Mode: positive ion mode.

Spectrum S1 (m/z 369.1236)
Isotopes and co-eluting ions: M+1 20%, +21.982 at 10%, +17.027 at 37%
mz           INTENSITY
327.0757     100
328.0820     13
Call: Composition C21H22O4P+; not identified further. This scan alone may not settle the call. RT 16.3 min. Collision energy 30.

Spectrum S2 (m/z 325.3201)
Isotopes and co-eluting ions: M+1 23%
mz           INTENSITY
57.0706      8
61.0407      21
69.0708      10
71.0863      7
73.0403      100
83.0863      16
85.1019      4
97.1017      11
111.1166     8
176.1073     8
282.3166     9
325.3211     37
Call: Small ions: 97.1017 C7H13+, 73.0403 C2H5N2O+. Tentative formulas, best first: C20H41N2O+ 0.47. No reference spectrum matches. RT 16.3 min. Collision energy 30.

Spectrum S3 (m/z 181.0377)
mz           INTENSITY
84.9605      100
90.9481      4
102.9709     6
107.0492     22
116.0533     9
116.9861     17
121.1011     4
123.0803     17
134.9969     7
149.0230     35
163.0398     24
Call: Reads as metal adduct ion. RT 16.3 min. Collision energy 30.

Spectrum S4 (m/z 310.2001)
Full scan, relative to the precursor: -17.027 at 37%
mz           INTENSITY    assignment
57.0706      15           C4H9+
69.0707      10           C5H9+
70.0145      7
71.0863      6            C5H11+
81.0707      8            C6H9+
83.0862      10           C6H11+
95.0865      10           C7H11+
97.1017      9            C7H13+
107.0491     28           C7H7O+
109.1013     12           C8H13+
111.1166     7            C8H15+
123.1167     5            C9H15+
135.1161     5
149.0595     37           C9H9O2+
181.0865     67           C10H13O3+
208.8824     5
209.1174     9            C12H17O3+
219.1744     32           C15H23O+ (loss of C2H5NO3)
226.8945     6
236.8784     12
237.1139     10           C13H17O4+ (loss of C4H11N)
247.1676     100
248.1731     9
254.8882     8
263.8765     5
264.8720     32
278.8882     5
282.8841     10
Call: C17H28NO4+; most likely C17H24O4 as [M+NH4]+. No structure assigned. RT 16.4 min. Collision energy 30.

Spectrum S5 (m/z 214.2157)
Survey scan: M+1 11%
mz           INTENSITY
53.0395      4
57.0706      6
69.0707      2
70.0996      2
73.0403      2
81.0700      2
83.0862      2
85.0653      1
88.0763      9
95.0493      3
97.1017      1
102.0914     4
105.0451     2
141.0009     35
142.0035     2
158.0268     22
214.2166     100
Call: Tentative composition C13H28NO+. This spectrum alone may not be enough to confirm it. RT 16.4 min. Collision energy 30.

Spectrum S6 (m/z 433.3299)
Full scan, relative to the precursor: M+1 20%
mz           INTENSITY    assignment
57.0706      60           C4H9+
69.0707      5            C5H9+
71.0864      100          C5H11+
74.0971      5
83.0862      5            C6H11+
85.1019      81           C6H13+
89.0605      7
95.0863      5            C7H11+
98.9845      8
99.1173      4            C7H15+
109.1014     4            C8H13+
149.0232     92           C8H5O3+
150.0273     5
162.0943     5
237.0793     7
377.1922     4
414.3760     4
Call: C27H45O4+; most likely C27H44O4 as [M+H]+. No structure assigned. Class: Benzene and substituted derivatives. RT 16.4 min. Collision energy 30.
Structure candidates for C27H44O4 [M+H]+, most likely first: 0.14 CC(C)CCCCCCCOC(=O)c1ccccc1C(=O)OCCCCCCC(C)C; 0.09 2-O-decyl 1-O-nonyl benzene-1,2-dicarboxylate, CCCCCCCCCCOC(=O)c1ccccc1C(=O)OCCCCCCCCC; 0.77 none of these

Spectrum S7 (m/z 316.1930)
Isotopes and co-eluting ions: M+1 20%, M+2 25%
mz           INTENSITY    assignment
57.0709      95           C4H9+
59.0322      19
61.0112      29           C2H5S+
69.0707      25           C5H9+
71.0863      100          C5H11+
75.0270      27           C3H7S+
77.0064      21           C2H5OS+
79.0217      10           C2H7OS+
81.0707      21           C6H9+
83.0863      25           C6H11+
85.1018      57           C6H13+
91.0577      20           C4H11S+
93.0376      29           C3H9OS+
95.0167      25           C2H7O2S+
97.1018      31           C7H13+
105.0737     10           C5H13S+
109.1014     20           C8H13+
111.1166     14           C8H15+
117.0738     23           C6H13S+
123.1167     19           C9H15+
135.1176     14           C10H15+
137.1330     14           C10H17+
149.0595     15           C9H9O2+
187.1129     11           C13H15O+
245.2258     23
259.1677     27
263.2354     15
284.2973     16
Call: Tentative composition C16H30NO3S+. RT 16.4 min. Collision energy 30.

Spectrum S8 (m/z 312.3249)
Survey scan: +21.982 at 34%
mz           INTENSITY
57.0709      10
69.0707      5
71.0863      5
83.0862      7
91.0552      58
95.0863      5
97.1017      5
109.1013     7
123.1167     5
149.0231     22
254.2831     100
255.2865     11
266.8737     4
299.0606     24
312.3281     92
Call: Tentative composition C20H42NO+. This spectrum alone may not be enough to confirm it. RT 16.4 min. Collision energy 30.

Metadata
Species: Homo sapiens
Mass spectrometer: Agilent 6545 QTOF
Material: breast cancer cells
Strain: MDA-MB-231
Genotype: control (empty vector)
Extract: 80% methanol
Run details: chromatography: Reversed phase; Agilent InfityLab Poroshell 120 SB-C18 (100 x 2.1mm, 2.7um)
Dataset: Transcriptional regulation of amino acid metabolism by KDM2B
